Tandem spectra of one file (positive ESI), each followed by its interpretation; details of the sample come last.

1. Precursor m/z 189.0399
67.0592 3
68.9983 22 C3HO2+
111.0080 100 C5H3O3+ (C2H6O3 lost)
125.0240 6 C6H5O3+ (CH2O2 + H2O lost)
139.0019 36
153.0222 3
What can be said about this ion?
C7H9O6+; most likely C7H8O6 as [M+H]+. No structure assigned. Confidence 0.74. It comes off at 43 s.
Possible structures (probability): 2-(methoxycarbonylmethyl)but-2-enedioic acid, COC(=O)CC(=CC(=O)O)C(=O)O as [M+H]+ 11% | 2-hydroxy-2-(2-methoxy-2-oxoethyl)butanedioic acid, COC(=O)CC(O)(CC(=O)O)C(=O)O as [M+H-H2O]+ 3% | other 86%

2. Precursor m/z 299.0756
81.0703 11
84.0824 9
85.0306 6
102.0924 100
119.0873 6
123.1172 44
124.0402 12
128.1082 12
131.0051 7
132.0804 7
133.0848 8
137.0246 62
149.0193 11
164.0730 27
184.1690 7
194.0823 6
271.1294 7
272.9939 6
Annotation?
By mass alone: 124.0402 C6H6NO2+, 81.0703 C6H9+. It comes off at 65 s.

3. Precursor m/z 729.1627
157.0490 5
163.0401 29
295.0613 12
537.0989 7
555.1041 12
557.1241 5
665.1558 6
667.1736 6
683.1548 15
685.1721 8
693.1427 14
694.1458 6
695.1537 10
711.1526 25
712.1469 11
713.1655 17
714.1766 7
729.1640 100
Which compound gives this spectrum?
Ion formula probably C32H34NaO18+. Another ion of the same compound would help confirm this. It comes off at 142 s.

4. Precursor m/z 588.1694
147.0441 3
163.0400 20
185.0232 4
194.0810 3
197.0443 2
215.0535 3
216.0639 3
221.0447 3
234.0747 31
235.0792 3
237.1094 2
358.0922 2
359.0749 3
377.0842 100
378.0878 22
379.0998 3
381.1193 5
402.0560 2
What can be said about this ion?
Candidate ion formulas, none certain: C24H34N3O10S2+ (100% of fragment height). It comes off at 152 s.

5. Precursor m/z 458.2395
86.0976 4 C5H12N+
127.0410 6
141.0182 24 C6H5O4+
145.0506 7 C6H9O4+
147.0437 22
159.0293 6 C6H7O5+
163.0388 12
177.0413 5 C6H9O6+
207.0649 5
262.1826 5 C16H24NO2+
266.1412 17 C14H20NO4+
267.1528 5
280.1906 12
296.2198 5
308.1871 11 C17H26NO4+
326.1975 100 C17H28NO5+
327.2014 13
458.2355 8
Which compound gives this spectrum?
Ion formula probably C22H36NO9+. Confidence 0.56. It comes off at 161 s.

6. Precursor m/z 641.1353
163.0396 4 C9H7O3+
259.0648 2
269.0803 2
291.1317 2
303.0510 100 C15H11O7+
304.0553 22
305.0488 4
313.0682 2
313.1254 2
314.0750 2
315.0522 13 C16H11O7+
316.0546 2
425.1416 2
441.1158 2
478.0990 2
479.0836 10 C21H19O13+
480.0852 5
483.1385 2
What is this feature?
Tentatively Quercetin 3-glucuronide-7-glucoside, O=C(O)C1OC(Oc2c(-c3ccc(O)c(O)c3)oc3cc(OC4OC(CO)C(O)C(O)C4O)cc(O)c3c2=O)C(O)C(O)C1O or a related isomer (C27H28O18, [M+H]+). Confidence 0.52. It comes off at 163 s.

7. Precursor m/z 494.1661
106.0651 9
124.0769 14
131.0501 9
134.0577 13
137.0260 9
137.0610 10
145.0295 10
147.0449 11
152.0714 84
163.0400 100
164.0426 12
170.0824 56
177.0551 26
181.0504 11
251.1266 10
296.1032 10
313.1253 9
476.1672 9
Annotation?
By mass alone: 170.0824 C8H12NO3+, 152.0714 C8H10NO2+, 137.0610 C8H9O2+, 124.0769 C7H10NO+, 106.0651 C7H8N+. It comes off at 168 s.

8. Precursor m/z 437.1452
107.0500 100 C7H7O+
108.0536 10
119.0504 16 C8H7O+
135.0451 13 C8H7O2+
147.0452 30 C9H7O2+
149.0226 7
161.0230 8
163.0399 13 C9H7O3+
177.0539 8
179.0327 16
203.0340 9
235.0745 7
241.0852 12
253.0861 25
271.0980 9 C16H15O4+
274.1084 17
281.0818 7
295.0963 16
What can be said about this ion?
C21H25O10+; most likely C21H24O10 as [M+H]+. No structure assigned. This scan alone may not settle the call. Confidence 0.73. It comes off at 171 s.

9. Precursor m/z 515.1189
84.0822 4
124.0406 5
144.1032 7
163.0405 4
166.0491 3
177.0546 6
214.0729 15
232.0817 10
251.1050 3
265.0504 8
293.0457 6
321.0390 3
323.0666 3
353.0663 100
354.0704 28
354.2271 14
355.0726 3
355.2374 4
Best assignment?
Candidate ion formulas, none certain: C19H24N4O11P+ (87% of fragment height). Precursor loses C6H10O5 to 353.0663. By mass alone: 144.1032 C7H14NO2+. It comes off at 189 s.

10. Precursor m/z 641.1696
135.0437 2
145.0296 2
163.0396 90 C9H7O3+
164.0427 8
177.0548 2
181.0491 4
263.0889 1
287.0552 2
302.0419 2
303.0500 23
304.0534 4
307.0824 6 C15H15O7+
317.0659 100 C16H13O7+
318.0699 16
319.0712 2
325.0923 7 C15H17O8+
479.1169 12
480.1254 2
Identity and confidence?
[M+H]+ of C28H32O17; probably Isorhamnetin-3,7-di-O-glucoside, COc1cc(-c2oc3cc(OC4OC(CO)C(O)C(O)C4O)cc(O)c3c(=O)c2OC2OC(CO)C(O)C(O)C2O)ccc1O or a near isomer. Confidence 0.83. It comes off at 191 s.

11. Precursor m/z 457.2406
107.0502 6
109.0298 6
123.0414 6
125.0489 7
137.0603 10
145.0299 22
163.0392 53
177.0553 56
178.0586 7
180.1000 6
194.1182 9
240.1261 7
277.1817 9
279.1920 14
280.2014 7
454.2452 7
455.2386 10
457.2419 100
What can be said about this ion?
By mass alone: 109.0298 C6H5O2+, 107.0502 C7H7O+. It comes off at 192 s.

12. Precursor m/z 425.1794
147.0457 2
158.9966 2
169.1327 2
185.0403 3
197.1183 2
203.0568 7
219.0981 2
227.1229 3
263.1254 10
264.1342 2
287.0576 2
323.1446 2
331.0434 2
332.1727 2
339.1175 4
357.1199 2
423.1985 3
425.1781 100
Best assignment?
Unknown. It comes off at 198 s.

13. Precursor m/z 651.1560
163.0399 100 C9H7O3+
287.0574 13 C15H11O6+
301.0702 28 C14H14NaO6+
307.0626 13 C18H11O5+
325.0692 12 C16H14NaO6+
337.0711 21
349.0708 11 C18H14NaO6+
355.0783 14
379.0818 36 C19H16NaO7+
391.0851 20 C13H20NaO12+
403.0853 16 C14H20NaO12+
409.0955 38
421.0902 17 C21H18NaO8+
427.1023 27 C20H20NaO9+
428.1050 10
445.1066 13
493.1129 11
597.1241 19
Best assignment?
Ion formula probably C27H32NaO17+. Confidence 0.52. It comes off at 203 s.

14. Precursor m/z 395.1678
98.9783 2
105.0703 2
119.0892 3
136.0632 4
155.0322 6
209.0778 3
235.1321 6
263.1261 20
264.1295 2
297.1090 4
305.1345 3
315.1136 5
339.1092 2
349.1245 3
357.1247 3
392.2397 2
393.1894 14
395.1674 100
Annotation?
Precursor loses C5H8O4 to 263.1261. By mass alone: 105.0703 C8H9+. It comes off at 210 s.

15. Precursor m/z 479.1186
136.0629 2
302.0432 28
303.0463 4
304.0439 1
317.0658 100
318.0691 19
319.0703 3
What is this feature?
Ion formula C22H23O12+; adduct and structure open. This scan alone may not settle the call. It comes off at 212 s.

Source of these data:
Sample origin: Ceratotherium simum simum
Acquired on: maXis
Study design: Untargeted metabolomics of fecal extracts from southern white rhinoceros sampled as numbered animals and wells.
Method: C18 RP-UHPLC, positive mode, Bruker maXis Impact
Extract: methanol
Material: feces
Data set: SD Zoo - TheWilds - Maxis
MassIVE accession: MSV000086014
